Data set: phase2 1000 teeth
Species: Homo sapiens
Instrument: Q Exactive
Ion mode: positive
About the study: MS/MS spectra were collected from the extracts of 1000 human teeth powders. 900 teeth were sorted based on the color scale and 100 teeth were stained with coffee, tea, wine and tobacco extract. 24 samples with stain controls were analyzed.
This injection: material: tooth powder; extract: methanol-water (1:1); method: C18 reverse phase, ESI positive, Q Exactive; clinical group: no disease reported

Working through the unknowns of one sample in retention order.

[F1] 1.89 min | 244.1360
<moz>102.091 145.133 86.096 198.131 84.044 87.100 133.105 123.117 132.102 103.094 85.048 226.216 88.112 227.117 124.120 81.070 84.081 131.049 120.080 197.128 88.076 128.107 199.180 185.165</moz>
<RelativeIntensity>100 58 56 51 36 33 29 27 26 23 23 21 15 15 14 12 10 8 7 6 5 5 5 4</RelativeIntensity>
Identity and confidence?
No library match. No formula scored well. Losses from the precursor: CH2O2 to 198.131. Low-mass fragments fit 132.102 C6H14NO2+, 128.107 C7H14NO+, 123.117 C9H15+, 102.091 C5H12NO+, 88.112 C5H14N+, 88.076 C4H10NO+, 86.096 C5H12N+, 84.081 C5H10N+, 84.044 C4H6NO+, 81.070 C6H9+. Commonly read as 86.096 (leucine or isoleucine immonium), 84.044 (glutamate or glutamine fragment), though other structures fit.

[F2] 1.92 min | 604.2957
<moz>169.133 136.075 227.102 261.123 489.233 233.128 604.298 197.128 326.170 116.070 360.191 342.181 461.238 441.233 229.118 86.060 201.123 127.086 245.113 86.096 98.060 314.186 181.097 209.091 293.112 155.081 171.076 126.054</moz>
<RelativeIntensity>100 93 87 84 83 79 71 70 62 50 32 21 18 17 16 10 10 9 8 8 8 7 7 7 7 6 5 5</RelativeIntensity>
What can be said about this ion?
Likely beta-casochemotide-1, CC(C)C(NC(=O)C1CCCN1C(=O)C(N)Cc1ccc(O)cc1)C(=O)NC(CCC(=O)O)C(=O)N1CCCC1C(=O)O or a close isomer (C29H41N5O9, [M+H]+).
Chance of each structure for C29H41N5O9 [M+H]+: beta-casochemotide-1, CC(C)C(NC(=O)C1CCCN1C(=O)C(N)Cc1ccc(O)cc1)C(=O)NC(CCC(=O)O)C(=O)N1CCCC1C(=O)O (0.79); something else (0.21)
Assigned peaks: 604.298 precursor; 489.233 C24H33N4O7+; 461.238 C23H33N4O6+; 441.233 C20H33N4O7+; 360.191 C19H26N3O4+; 342.181 C19H24N3O3+; 326.170 C15H24N3O5+; 314.186 C18H24N3O2+; 293.112 C14H17N2O5+; 261.123 C14H17N2O3+; 245.113 C10H17N2O5+; 233.128 C13H17N2O2+; 229.118 C10H17N2O4+; 227.102 C10H15N2O4+; 209.091 C10H13N2O3+; 201.123 C9H17N2O3+; 197.128 C10H17N2O2+; 181.097 C9H13N2O2+; 171.076 C7H11N2O3+; 169.133 C9H17N2O+; 155.081 C7H11N2O2+; 136.075 C8H10NO+; 127.086 C6H11N2O+; 126.054 C6H8NO2+; 116.070 C5H10NO2+; 98.060 C5H8NO+; 86.096 C5H12N+; 86.060 C4H8NO+

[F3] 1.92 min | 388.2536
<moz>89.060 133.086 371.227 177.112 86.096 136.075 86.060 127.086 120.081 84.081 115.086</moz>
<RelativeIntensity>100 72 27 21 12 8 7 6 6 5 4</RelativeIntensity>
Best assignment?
Likely Octaethylene glycol, OCCOCCOCCOCCOCCOCCOCCOCCO (C16H34O9, [M+NH4]+). Class: Organooxygen compounds.
Chance of each structure for C16H34O9 [M+NH4]+: Octaethylene glycol, OCCOCCOCCOCCOCCOCCOCCOCCO (0.88); something else (0.12)
Assigned peaks: 371.227 C16H35O9+ (loss of NH3); 177.112 C8H17O4+ (*CCOCCOCCOCCO); 133.086 C6H13O3+ (*CCOCCOCCO); 89.060 C4H9O2+ (*CCOCCO)

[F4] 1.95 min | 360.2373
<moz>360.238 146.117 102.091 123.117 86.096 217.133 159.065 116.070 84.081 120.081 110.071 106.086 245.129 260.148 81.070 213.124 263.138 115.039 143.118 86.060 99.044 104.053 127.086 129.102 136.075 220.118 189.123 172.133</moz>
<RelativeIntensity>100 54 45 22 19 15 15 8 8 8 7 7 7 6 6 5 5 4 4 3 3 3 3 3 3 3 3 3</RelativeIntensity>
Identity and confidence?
C18H34NO6+; most likely C18H33NO6 as [M+H]+. No structure assigned. A better scan would help confirm this.
Assigned peaks: 360.238 precursor; 260.148 C12H22NO5+; 220.118 C9H18NO5+; 172.133 C9H18NO2+; 159.065 C7H11O4+; 146.117 C7H16NO2+; 136.075 C8H10NO+; 123.117 C9H15+; 120.081 C8H10N+; 116.070 C5H10NO2+; 115.039 C5H7O3+; 106.086 C4H12NO2+; 102.091 C5H12NO+; 99.044 C5H7O2+; 86.096 C5H12N+; 86.060 C4H8NO+; 84.081 C5H10N+; 81.070 C6H9+

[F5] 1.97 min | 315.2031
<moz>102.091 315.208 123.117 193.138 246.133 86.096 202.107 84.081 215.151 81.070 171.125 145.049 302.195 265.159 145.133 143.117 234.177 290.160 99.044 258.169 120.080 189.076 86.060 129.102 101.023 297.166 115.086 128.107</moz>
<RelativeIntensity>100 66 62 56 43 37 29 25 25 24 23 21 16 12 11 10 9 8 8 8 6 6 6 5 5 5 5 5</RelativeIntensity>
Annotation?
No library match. No formula scored well. Low-mass fragments fit 145.133 C7H17N2O+, 143.117 C7H15N2O+, 129.102 C6H13N2O+, 128.107 C7H14NO+, 123.117 C9H15+, 120.080 C8H10N+, 115.086 C5H11N2O+, 102.091 C5H12NO+, 101.023 C4H5O3+, 99.044 C5H7O2+, 86.096 C5H12N+, 86.060 C4H8NO+, 84.081 C5H10N+, 81.070 C6H9+. Commonly read as 86.096 (leucine or isoleucine immonium), 84.081 (lysine or pipecolate immonium), though other structures fit.

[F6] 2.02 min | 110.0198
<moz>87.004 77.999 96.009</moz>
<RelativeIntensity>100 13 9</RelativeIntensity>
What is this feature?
Likely magnesium adduct ion: MgC2H4N3O+. A better scan would help confirm this.

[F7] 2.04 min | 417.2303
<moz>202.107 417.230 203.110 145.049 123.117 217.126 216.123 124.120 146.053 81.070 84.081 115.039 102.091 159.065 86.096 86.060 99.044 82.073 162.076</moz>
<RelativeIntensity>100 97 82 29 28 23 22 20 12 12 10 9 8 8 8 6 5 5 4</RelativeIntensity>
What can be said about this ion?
C20H34NO8+; most likely C20H33NO8 as [M+H]+. No structure assigned. What was isolated is the M+1 isotope of that ion.

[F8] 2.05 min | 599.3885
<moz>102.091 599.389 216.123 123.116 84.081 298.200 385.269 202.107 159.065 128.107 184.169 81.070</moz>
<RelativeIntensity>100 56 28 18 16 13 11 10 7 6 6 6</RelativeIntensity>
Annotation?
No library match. Formula candidates: C31H55N2O9+, score 0.55. Assuming C31H55N2O9+: fragment formulas: 385.269 C20H37N2O5+, 298.200 C16H28NO4+, 216.123 C10H18NO4+, 202.107 C9H16NO4+, 184.169 C11H22NO+, 159.065 C7H11O4+, 128.107 C7H14NO+, 123.116 C9H15+, 102.091 C5H12NO+, 84.081 C5H10N+, 81.070 C6H9+.
